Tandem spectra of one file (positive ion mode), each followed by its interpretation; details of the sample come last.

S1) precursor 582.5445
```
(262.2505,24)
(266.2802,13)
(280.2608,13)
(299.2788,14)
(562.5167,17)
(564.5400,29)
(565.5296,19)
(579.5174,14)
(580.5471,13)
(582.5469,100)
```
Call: Tentative composition C36H72NO4+. Eluted at 13.7 min.

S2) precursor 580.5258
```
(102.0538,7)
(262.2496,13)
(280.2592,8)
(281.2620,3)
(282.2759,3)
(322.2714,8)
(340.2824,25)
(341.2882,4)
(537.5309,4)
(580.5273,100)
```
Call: Ranked ion formulas (unconfirmed): C36H70NO4+, score 0.79. Assuming C36H70NO4+: assigned ions: 340.2824 C20H38NO3+, 322.2714 C20H36NO2+, 282.2759 C18H36NO+, 280.2592 C18H34NO+, 262.2496 C18H32N+. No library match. Eluted at 14.5 min.

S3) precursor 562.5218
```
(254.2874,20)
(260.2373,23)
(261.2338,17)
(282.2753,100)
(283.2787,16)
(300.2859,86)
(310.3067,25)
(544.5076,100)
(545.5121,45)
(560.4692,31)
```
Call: Losses from the precursor: H2O to 544.5076. Ranked ion formulas (unconfirmed): C36H68NO3+, score 0.58. The first would be C36H67NO3 as [M+H]+. Assuming C36H68NO3+: assigned ions: 544.5076 C36H66NO2+, 310.3067 C20H40NO+, 300.2859 C18H38NO2+, 282.2753 C18H36NO+, 260.2373 C18H30N+. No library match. Eluted at 13.7 min.

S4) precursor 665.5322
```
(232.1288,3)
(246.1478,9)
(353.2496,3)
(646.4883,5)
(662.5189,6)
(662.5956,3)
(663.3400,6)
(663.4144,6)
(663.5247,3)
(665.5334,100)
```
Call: No confident formula. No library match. Eluted at 13.8 min.

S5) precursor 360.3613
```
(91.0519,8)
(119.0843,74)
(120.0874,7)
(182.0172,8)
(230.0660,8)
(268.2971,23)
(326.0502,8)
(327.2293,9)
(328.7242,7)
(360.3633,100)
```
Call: Tentative composition C25H46N+. Eluted at 13.8 min.
Annotated peaks: 91.0519 C7H7+; 119.0843 C9H11+; 268.2971 C18H38N+; 360.3633 precursor

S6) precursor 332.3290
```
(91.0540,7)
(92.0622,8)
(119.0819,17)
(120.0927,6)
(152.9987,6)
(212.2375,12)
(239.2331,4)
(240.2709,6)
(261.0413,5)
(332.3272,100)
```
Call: Tentative composition C23H42N+. This spectrum alone may not be enough to confirm it. Eluted at 14.1 min.

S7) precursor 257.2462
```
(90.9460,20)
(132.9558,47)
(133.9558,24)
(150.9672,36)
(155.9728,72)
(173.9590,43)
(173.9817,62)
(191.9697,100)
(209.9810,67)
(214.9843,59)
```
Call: No confident formula. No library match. Eluted at 15.0 min.

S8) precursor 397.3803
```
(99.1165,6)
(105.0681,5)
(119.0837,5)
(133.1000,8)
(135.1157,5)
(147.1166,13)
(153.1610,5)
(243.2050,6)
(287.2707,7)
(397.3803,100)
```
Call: Tentative composition C29H49+. Eluted at 14.0 min.
Possible structures for C29H48 [M+H]+ (probability): 8% CC1CCC2(C)C(=CCC3C2CCC2(C)C(C(C)C=CC(C)C(C)C)CCC32)C1; 5% CCC(C=CC(C)C1CCC2C3CCC4=CCCCC4(C)C3CCC12C)C(C)C; 4% CCC(CCC(C)C1CCC2C3CC=C4C=CCCC4(C)C3CCC12C)C(C)C; 83% none of these
Annotated peaks: 99.1165 C7H15+; 105.0681 C8H9+; 119.0837 C9H11+; 133.1000 C10H13+; 135.1157 C10H15+; 147.1166 C11H15+; 153.1610 C11H21+; 287.2707 C21H35+; 397.3803 precursor

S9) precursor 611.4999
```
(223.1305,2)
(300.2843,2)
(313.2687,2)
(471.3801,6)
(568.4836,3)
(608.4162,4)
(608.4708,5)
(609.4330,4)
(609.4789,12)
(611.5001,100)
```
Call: No confident formula. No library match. Eluted at 13.8 min.

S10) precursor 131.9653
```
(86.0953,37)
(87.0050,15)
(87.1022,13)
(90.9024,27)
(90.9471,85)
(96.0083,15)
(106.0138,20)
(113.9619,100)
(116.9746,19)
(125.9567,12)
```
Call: No confident formula. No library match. Eluted at 15.0 min.

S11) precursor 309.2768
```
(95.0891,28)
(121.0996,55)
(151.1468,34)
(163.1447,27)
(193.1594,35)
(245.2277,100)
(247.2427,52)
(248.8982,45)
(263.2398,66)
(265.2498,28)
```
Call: Ion formula C20H37O2+; adduct and structure open. Eluted at 15.0 min.

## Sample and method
Organism or sample type: Mus musculus
Acquired on: maXis
Preparation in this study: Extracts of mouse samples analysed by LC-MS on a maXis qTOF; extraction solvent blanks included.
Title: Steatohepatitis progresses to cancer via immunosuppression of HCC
